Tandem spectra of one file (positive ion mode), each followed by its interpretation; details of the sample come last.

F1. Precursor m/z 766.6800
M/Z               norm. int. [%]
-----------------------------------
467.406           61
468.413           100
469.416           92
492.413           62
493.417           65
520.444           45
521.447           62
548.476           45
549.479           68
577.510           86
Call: No confident match or formula. Elutes at 1556 s.

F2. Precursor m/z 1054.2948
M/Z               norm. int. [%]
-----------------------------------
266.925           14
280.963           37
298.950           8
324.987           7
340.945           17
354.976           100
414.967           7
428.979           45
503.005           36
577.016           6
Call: Reads as siloxane background ion. This scan alone may not settle the call. Elutes at 1506 s.

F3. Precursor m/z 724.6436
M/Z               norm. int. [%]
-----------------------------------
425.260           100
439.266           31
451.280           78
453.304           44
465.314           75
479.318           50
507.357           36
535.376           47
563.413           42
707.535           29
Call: Ion formula C44H86NO6+; adduct and structure open. This scan alone may not settle the call. Much of the strong signal is not assigned to this ion. Elutes at 1535 s.

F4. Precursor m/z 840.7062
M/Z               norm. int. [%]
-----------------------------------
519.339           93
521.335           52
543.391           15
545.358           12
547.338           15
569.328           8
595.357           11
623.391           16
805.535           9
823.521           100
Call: Ion formula probably C53H94NO6+. Much of the strong signal is not assigned to this ion. Elutes at 1556 s.

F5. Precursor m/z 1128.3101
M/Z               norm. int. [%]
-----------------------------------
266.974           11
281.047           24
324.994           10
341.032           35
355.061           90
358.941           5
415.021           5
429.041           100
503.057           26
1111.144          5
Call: Reads as siloxane background ion. This scan alone may not settle the call. Elutes at 1521 s.

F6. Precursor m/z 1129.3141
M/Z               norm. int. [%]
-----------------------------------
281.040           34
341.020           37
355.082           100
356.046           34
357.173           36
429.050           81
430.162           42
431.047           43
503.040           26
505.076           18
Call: Reads as siloxane background ion. This scan alone may not settle the call. Elutes at 1530 s.

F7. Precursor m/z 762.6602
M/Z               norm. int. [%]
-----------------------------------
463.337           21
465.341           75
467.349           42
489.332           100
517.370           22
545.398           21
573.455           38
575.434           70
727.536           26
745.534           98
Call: Ion formula C47H88NO6+; adduct and structure open. This scan alone may not settle the call. Much of the strong signal is not assigned to this ion. Elutes at 1528 s.

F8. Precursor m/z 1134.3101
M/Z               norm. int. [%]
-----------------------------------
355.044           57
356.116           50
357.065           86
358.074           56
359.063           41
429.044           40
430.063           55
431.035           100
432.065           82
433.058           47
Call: Reads as siloxane background ion. This scan alone may not settle the call. Elutes at 1526 s.

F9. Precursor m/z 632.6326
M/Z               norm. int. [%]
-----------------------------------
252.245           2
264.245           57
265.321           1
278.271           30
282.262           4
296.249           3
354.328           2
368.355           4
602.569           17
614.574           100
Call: Ion formula probably C42H82NO2+. This scan alone may not settle the call. Much of the strong signal is not assigned to this ion. Elutes at 1509 s.

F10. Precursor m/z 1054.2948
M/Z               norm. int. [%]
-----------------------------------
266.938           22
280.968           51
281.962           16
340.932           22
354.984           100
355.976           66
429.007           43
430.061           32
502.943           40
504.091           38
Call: Reads as siloxane background ion. This scan alone may not settle the call. Elutes at 1505 s.

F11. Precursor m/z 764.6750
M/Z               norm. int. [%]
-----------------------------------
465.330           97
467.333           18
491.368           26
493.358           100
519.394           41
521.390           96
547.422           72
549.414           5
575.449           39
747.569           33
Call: Ion formula C47H90NO6+; adduct and structure open. This scan alone may not settle the call. Much of the strong signal is not assigned to this ion. Elutes at 1553 s.

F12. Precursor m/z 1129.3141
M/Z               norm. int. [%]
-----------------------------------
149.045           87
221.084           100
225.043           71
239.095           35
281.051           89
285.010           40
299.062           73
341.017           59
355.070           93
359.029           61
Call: By mass alone: 149.045 C5H9O5+. Elutes at 1529 s.

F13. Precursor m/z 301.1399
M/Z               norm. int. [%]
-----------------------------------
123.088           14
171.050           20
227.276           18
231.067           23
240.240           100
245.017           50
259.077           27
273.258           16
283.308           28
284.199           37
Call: Ion formula probably C16H22NaO4+. This scan alone may not settle the call. Elutes at 1535 s.

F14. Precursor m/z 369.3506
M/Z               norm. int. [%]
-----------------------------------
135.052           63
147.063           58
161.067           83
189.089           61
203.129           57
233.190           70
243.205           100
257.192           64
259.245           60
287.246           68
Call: Ion formula probably C27H45+. This scan alone may not settle the call. Much of the strong signal is not assigned to this ion. Elutes at 1518 s.

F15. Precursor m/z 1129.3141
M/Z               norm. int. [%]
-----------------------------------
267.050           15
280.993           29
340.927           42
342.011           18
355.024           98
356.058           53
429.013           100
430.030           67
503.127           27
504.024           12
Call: Reads as siloxane background ion. This scan alone may not settle the call. Elutes at 1530 s.

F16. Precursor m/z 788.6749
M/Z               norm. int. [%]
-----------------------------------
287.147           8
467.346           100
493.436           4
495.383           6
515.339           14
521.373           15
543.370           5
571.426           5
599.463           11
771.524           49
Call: Ion formula probably C49H90NO6+. Much of the strong signal is not assigned to this ion. Elutes at 1549 s.

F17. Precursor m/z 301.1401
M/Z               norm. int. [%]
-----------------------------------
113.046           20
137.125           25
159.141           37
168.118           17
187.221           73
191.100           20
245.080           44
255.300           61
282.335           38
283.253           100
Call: Ion formula probably C16H22NaO4+. Elutes at 1526 s.

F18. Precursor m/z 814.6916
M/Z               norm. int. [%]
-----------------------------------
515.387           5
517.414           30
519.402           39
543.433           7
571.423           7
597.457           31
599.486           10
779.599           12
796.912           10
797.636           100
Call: Ion formula probably C51H92NO6+. This scan alone may not settle the call. Much of the strong signal is not assigned to this ion. Elutes at 1536 s.

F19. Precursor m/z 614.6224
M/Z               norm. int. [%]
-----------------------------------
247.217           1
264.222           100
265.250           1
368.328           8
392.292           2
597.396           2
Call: Ion formula C42H80NO+; adduct and structure open. This scan alone may not settle the call. Much of the strong signal is not assigned to this ion. Elutes at 1516 s.

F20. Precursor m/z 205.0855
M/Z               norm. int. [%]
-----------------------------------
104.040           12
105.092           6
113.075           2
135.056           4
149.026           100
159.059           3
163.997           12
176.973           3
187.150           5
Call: Ion formula probably C12H13O3+. Much of the strong signal is not assigned to this ion. Elutes at 1547 s.

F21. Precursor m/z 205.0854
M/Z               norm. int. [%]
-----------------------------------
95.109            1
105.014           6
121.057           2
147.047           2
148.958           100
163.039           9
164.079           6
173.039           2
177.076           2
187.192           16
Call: Ion formula probably C12H13O3+. This scan alone may not settle the call. Much of the strong signal is not assigned to this ion. Elutes at 1519 s.

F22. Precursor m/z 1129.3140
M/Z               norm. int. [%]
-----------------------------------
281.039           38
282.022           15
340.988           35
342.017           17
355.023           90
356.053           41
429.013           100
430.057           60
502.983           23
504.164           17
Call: Reads as siloxane background ion. This scan alone may not settle the call. Elutes at 1521 s.

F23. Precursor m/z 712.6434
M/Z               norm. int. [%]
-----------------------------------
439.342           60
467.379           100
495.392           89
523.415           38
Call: Ion formula probably C43H86NO6+. This scan alone may not settle the call. Much of the strong signal is not assigned to this ion. Elutes at 1548 s.

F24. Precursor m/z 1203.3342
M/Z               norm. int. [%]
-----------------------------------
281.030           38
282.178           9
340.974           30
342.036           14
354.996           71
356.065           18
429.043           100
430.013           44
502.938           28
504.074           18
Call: Reads as siloxane background ion. This scan alone may not settle the call. Elutes at 1551 s.

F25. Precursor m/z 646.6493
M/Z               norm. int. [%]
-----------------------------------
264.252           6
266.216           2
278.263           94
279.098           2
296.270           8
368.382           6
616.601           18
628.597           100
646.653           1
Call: Ion formula C43H84NO2+; adduct and structure open. This scan alone may not settle the call. Elutes at 1527 s.

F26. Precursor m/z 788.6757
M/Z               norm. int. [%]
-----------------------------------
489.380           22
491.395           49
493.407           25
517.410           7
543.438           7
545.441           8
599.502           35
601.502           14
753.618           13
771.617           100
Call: Ion formula probably C49H90NO6+. Much of the strong signal is not assigned to this ion. Elutes at 1528 s.

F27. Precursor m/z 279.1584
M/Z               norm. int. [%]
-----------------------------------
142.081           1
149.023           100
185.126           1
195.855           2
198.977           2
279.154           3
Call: Ion C16H23O4+, likely [M+H]+ of C16H22O4; structure open. Likely class: Benzene and substituted derivatives. Elutes at 1524 s.
Assigned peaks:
- 149.023: C8H5O3+
Ranked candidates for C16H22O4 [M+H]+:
- 0.27 Dibutyl phthalate, CCCCOC(=O)c1ccccc1C(=O)OCCCC
- 0.07 Diisobutyl phthalate, CC(C)COC(=O)c1ccccc1C(=O)OCC(C)C
- 0.07 Octyl hydrogen phthalate, CCCCCCCCOC(=O)c1ccccc1C(=O)O
- 0.59 not listed

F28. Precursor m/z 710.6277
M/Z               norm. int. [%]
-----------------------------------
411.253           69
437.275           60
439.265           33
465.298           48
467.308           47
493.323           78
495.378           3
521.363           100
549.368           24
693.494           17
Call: Ion formula C43H84NO6+; adduct and structure open. This scan alone may not settle the call. Much of the strong signal is not assigned to this ion. Elutes at 1510 s.

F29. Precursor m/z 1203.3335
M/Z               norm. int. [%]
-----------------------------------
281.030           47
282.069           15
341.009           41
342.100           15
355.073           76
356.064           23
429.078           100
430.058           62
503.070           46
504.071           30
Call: Reads as siloxane background ion. This scan alone may not settle the call. Elutes at 1542 s.

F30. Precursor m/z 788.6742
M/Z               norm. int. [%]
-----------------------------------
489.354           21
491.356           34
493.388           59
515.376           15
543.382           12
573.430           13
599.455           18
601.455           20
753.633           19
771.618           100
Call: Ion formula probably C49H90NO6+. Much of the strong signal is not assigned to this ion. Elutes at 1539 s.

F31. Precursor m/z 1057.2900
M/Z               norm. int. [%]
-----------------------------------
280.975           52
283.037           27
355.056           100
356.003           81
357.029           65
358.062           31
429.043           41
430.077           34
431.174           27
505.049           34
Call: Reads as siloxane background ion. This scan alone may not settle the call. Elutes at 1506 s.

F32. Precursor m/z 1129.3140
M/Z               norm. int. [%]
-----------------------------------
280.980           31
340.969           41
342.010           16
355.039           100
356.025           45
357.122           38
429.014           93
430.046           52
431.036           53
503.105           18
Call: Reads as siloxane background ion. This scan alone may not settle the call. Elutes at 1521 s.

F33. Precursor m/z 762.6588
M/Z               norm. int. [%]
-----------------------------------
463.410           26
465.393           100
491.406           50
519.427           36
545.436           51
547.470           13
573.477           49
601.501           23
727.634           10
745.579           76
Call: Ion formula C47H88NO6+; adduct and structure open. Elutes at 1520 s.

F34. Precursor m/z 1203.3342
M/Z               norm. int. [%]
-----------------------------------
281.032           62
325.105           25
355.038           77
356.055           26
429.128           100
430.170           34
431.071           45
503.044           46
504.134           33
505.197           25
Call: Reads as siloxane background ion. This scan alone may not settle the call. Elutes at 1551 s.

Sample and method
Organism: Homo sapiens
MS platform: LTQ Velos ETD
Clinical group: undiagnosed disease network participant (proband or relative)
Material: blood plasma
Method: LC-MS/MS lipidomics, positive mode
Study: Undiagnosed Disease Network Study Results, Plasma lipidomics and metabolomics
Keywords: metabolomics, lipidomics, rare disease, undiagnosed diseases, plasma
